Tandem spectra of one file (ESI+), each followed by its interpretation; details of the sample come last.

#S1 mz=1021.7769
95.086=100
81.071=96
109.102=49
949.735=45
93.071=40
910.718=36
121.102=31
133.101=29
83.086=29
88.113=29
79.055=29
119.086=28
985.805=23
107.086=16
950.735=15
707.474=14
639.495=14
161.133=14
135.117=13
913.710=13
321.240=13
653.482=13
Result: Mass differences fit HCl to 985.805. By mass alone: 109.102 C8H13+, 95.086 C7H11+, 81.071 C6H9+. No formula scored well. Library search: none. tR 14.2 min.

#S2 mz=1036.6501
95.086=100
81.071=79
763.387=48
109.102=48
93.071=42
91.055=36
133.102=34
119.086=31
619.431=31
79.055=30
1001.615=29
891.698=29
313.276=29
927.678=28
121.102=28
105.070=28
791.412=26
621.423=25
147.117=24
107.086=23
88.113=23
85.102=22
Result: Mass differences fit H2O + NH3 to 1001.615. By mass alone: 109.102 C8H13+, 95.086 C7H11+, 81.071 C6H9+. No formula scored well. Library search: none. tR 14.3 min.

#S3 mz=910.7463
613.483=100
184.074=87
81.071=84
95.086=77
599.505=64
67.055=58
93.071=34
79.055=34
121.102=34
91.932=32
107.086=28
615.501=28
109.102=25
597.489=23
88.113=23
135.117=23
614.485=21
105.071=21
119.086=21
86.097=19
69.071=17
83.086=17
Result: By mass alone: 95.086 C7H11+, 81.071 C6H9+, 67.055 C5H7+. No formula scored well. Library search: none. tR 14.4 min.

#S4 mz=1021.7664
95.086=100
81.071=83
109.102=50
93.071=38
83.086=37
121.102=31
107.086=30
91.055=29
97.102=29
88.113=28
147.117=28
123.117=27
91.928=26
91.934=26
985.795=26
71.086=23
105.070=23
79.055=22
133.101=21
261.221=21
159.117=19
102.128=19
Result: Mass differences fit HCl to 985.795. By mass alone: 109.102 C8H13+, 95.086 C7H11+, 81.071 C6H9+. No formula scored well. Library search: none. tR 14.6 min.

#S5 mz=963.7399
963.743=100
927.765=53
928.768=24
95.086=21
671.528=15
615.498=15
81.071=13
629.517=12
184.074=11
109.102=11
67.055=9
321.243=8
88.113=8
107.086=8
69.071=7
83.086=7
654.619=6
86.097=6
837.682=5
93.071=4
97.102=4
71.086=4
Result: Mass differences fit HCl to 927.765. By mass alone: 109.102 C8H13+, 95.086 C7H11+, 81.071 C6H9+. No formula scored well. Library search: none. tR 14.6 min.

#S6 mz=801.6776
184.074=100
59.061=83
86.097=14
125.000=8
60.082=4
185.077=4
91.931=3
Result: By mass alone: 86.097 C5H12N+, 59.061 C2H7N2+. No formula scored well. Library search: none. tR 14.7 min.

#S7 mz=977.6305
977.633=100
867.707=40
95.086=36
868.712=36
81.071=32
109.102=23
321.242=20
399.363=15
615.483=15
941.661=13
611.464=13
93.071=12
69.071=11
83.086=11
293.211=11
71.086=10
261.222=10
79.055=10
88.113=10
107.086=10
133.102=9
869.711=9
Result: Mass differences fit HCl to 941.661. By mass alone: 109.102 C8H13+, 95.086 C7H11+, 81.071 C6H9+. No formula scored well. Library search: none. tR 14.8 min.

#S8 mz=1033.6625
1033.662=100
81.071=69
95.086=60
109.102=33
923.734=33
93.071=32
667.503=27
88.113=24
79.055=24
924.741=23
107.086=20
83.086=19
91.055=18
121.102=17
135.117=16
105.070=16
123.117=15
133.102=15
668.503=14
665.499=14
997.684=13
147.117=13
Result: By mass alone: 109.102 C8H13+, 95.086 C7H11+, 81.071 C6H9+. No formula scored well. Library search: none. tR 15.0 min.

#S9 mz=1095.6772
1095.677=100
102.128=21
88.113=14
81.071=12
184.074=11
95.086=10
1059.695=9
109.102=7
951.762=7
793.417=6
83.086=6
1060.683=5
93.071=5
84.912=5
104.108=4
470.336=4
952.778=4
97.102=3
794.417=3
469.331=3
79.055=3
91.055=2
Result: By mass alone: 102.128 C6H16N+, 88.113 C5H14N+, 81.071 C6H9+. No formula scored well. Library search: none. tR 15.0 min.

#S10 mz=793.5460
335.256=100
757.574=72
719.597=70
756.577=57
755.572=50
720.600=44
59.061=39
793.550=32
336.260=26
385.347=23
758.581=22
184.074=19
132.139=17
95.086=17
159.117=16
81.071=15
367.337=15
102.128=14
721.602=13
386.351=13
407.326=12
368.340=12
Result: Mass differences fit HCl to 757.574. By mass alone: 132.139 C7H18NO+, 95.086 C7H11+, 59.061 C2H7N2+. No formula scored well. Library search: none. tR 15.0 min.

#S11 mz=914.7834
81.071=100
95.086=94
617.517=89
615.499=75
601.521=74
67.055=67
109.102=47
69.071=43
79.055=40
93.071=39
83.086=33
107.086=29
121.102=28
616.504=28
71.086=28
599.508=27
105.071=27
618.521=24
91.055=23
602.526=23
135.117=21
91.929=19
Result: Peaks explained: 617.517 C39H69O5+, 615.499 C39H67O5+, 95.086 C7H11+, 81.071 C6H9+. C57H104NO7+; most likely C57H100O7 as [M+NH4]+. No structure assigned. Likely class: Glycerolipids. tR 15.0 min.

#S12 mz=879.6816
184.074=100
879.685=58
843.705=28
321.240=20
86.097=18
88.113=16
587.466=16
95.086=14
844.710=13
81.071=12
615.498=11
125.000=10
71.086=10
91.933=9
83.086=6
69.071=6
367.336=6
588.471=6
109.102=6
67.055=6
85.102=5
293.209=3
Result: Mass differences fit HCl to 843.705. By mass alone: 95.086 C7H11+, 88.113 C5H14N+, 86.097 C5H12N+. No formula scored well. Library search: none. tR 15.1 min.

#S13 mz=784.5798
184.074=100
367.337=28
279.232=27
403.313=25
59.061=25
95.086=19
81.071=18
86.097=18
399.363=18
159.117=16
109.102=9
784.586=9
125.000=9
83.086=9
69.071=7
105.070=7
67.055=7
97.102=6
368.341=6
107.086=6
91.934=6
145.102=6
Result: By mass alone: 95.086 C7H11+, 81.071 C6H9+, 59.061 C2H7N2+. No formula scored well. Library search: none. tR 15.1 min.

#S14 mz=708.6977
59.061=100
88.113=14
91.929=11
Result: By mass alone: 88.113 C5H14N+, 59.061 C2H7N2+. No formula scored well. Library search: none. tR 15.1 min.

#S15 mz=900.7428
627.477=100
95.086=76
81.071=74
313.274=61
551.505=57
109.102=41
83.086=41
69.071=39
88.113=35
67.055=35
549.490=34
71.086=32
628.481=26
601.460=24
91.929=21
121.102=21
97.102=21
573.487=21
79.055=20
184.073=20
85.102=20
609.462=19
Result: By mass alone: 109.102 C8H13+, 95.086 C7H11+, 81.071 C6H9+. No formula scored well. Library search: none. tR 15.2 min.

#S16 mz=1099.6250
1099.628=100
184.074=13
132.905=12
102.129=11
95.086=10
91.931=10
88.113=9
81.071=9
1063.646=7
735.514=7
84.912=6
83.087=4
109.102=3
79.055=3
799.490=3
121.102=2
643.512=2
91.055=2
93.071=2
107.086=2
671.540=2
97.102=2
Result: By mass alone: 102.129 C6H16N+, 95.086 C7H11+, 88.113 C5H14N+. No formula scored well. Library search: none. tR 15.2 min.

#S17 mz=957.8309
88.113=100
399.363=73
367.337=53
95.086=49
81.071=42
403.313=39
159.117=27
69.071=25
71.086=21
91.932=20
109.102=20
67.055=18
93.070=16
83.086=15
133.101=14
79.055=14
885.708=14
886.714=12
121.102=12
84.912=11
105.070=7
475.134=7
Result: By mass alone: 95.086 C7H11+, 88.113 C5H14N+, 81.071 C6H9+. No formula scored well. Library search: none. tR 15.3 min.

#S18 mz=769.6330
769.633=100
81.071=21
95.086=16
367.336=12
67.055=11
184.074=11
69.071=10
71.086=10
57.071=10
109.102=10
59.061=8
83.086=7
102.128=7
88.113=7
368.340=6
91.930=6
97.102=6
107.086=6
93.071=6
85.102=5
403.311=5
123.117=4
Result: By mass alone: 95.086 C7H11+, 81.071 C6H9+, 67.055 C5H7+. No formula scored well. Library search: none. tR 15.4 min.

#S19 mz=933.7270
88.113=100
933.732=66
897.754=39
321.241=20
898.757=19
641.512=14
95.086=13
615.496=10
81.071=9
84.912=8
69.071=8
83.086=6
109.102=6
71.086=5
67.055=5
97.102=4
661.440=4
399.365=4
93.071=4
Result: Mass differences fit HCl to 897.754. By mass alone: 95.086 C7H11+, 88.113 C5H14N+, 81.071 C6H9+. No formula scored well. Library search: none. tR 15.4 min.

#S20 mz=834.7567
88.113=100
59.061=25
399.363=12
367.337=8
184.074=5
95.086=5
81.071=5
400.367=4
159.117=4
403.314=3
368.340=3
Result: Assigned ions: 399.363 C28H47O+, 367.337 C27H43+, 95.086 C7H11+. Tentative composition C52H100NO6+. tR 15.5 min.

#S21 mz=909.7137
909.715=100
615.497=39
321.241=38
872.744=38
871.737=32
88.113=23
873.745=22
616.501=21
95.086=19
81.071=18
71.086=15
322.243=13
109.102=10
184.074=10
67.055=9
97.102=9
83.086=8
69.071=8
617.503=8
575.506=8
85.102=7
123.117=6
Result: Mass differences fit HCl to 873.745. By mass alone: 95.086 C7H11+, 88.113 C5H14N+, 81.071 C6H9+. No formula scored well. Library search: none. tR 15.5 min.

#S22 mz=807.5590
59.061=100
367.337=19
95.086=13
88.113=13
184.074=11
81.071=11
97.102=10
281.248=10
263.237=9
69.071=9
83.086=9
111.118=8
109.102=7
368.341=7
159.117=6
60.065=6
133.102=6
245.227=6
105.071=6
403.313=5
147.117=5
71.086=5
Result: By mass alone: 95.086 C7H11+, 88.113 C5H14N+, 59.061 C2H7N2+. No formula scored well. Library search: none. tR 15.5 min.

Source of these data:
Species: Homo sapiens
MS platform: Q-Exactive
Preparation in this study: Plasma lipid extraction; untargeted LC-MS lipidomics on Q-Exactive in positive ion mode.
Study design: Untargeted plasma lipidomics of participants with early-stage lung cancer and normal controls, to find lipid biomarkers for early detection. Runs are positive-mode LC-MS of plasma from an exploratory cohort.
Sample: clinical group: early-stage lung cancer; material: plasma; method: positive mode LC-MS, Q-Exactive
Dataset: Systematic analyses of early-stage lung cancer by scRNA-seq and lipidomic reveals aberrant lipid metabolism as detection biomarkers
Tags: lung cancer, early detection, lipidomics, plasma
